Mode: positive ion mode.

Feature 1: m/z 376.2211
116.072; 0.093,
120.080; 0.553 (C8H10N+),
144.047; 0.115,
162.055; 0.091 (C9H8NO2+),
195.034; 0.091,
217.123; 0.133 (C14H17O2+),
227.137; 0.133,
229.153; 1.000 (C11H21N2O3+),
230.159; 0.224,
243.091; 0.100,
245.127; 0.246 (C14H17N2O2+),
257.180; 0.100,
263.168; 0.130 (C19H21N+•),
279.163; 0.100,
339.235; 0.117,
369.844; 0.108,
374.210; 0.243,
376.222; 0.568 (precursor)
ID: Ion formula probably C20H30N3O4+. Confidence 0.58. Retention time: 3.5 min.
Ranked candidates for C20H29N3O4 [M+H]+: Phe-Pro-Ile, CCC(C)C(NC(=O)C1CCCN1C(=O)C(N)Cc1ccccc1)C(=O)O (0.33) | CC(C)C(NC(=O)C1CCN(C(=O)C(N)Cc2ccccc2)CC1)C(=O)O (0.08) | none of these (0.59)

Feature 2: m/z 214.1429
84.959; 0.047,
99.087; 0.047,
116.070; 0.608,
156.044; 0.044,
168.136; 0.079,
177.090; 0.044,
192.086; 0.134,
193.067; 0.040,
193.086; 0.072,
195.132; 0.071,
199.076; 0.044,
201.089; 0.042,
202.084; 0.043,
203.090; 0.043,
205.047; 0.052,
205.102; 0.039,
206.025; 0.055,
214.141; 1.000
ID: Formula candidates: C11H20NO3+ (score 0.09, explains 15%). Fragments with one fitting formula: 116.070 C5H10NO2+. Retention time: 3.5 min.

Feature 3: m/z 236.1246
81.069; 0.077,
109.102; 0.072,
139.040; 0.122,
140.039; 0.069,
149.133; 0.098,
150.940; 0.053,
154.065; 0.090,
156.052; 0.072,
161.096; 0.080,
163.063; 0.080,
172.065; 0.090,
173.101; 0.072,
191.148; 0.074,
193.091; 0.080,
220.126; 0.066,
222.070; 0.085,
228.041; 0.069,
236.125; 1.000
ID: Ion formula probably C11H19NNaO3+. This ion alone may not settle the call. Retention time: 3.5 min.

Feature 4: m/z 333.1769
100.075; 0.026 (C5H10NO+),
138.056; 0.026,
192.104; 0.025,
215.049; 0.030,
218.115; 0.027 (C11H17NNaO2+),
221.142; 0.026,
235.139; 0.027,
236.125; 0.281 (C11H19NNaO3+ (loss of C5H7NO)),
237.129; 0.043,
271.210; 0.031,
277.086; 0.035,
288.157; 0.038 (C15H23NNaO3+ (loss of CH3NO)),
295.106; 0.048,
296.100; 0.034,
314.143; 0.028,
317.216; 0.027,
331.097; 0.026,
333.177; 1.000 (precursor)
ID: Ion formula probably C16H26N2NaO4+. Confidence 0.80. Retention time: 3.6 min.

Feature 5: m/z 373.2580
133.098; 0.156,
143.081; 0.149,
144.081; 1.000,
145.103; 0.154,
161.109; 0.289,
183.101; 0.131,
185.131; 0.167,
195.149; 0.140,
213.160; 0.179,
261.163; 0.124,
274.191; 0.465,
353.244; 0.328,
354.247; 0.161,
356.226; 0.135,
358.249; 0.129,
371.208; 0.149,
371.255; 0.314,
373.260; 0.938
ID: The ion is C21H33N4O2+. A better scan would help confirm this. Retention time: 3.6 min.

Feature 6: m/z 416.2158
79.085; 0.045,
116.070; 0.116 (C5H10NO2+),
120.081; 0.094 (C8H10N+),
126.092; 0.508 (C7H12NO+),
154.086; 1.000 (C8H12NO2+),
159.080; 0.048 (C11H11O+),
213.124; 0.094 (C10H17N2O3+),
273.158; 0.147 (C16H21N2O2+),
285.148; 0.045 (C18H21O3+),
292.113; 0.046,
301.153; 0.707 (C17H21N2O3+),
302.158; 0.099,
303.177; 0.067,
320.177; 0.048 (C20H22N3O+ (loss of C2H8O4)),
320.204; 0.059,
365.204; 0.046,
414.270; 0.069,
416.217; 0.123 (precursor)
ID: Likely formula C22H29N3O5 ([M+H]+, ion C22H30N3O5+). A better scan would help confirm this. Confidence 0.86. Retention time: 3.6 min.
Ranked candidates for C22H29N3O5 [M+H]+: CCC(=O)N1CCCC1C(=O)NC(Cc1ccccc1)C(=O)N1CCCC1C(=O)O (in silico) (0.10) | none of these (0.90)

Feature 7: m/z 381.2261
117.069; 0.057 (C9H9+),
147.118; 0.163,
175.111; 0.185 (C12H15O+),
176.116; 0.051,
193.121; 0.652 (C12H17O2+),
194.123; 0.078,
218.117; 0.063,
240.128; 0.050,
269.117; 0.047,
269.183; 0.059,
287.138; 0.060,
287.197; 0.062,
327.193; 0.083 (C21H27O3+ (loss of 3 H2O)),
345.206; 0.220 (C21H29O4+ (loss of 2 H2O)),
363.216; 1.000 (C21H31O5+ (loss of H2O)),
364.219; 0.173,
379.179; 0.051,
381.231; 0.202
ID: Ion formula probably C21H33O6+. A better scan would help confirm this. Confidence 0.81. Retention time: 3.7 min.

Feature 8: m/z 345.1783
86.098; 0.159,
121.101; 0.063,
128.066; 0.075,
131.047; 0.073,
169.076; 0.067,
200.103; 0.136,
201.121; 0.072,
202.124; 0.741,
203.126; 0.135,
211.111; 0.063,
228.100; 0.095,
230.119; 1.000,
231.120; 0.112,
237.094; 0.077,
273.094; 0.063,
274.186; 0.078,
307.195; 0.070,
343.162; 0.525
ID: Ion formula probably C19H25N2O4+. A better scan would help confirm this. Retention time: 3.7 min.

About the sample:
Sample origin: Mus musculus
Acquired on: maXis
Strain: FVB
Antibiotics: none
Extract: ethanol-water (9:1)
Material: feces
Treatment: high-fat diet
Method: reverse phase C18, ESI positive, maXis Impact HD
Time: 5 months
Health: NASH driven HCC, TGFbrko
Title: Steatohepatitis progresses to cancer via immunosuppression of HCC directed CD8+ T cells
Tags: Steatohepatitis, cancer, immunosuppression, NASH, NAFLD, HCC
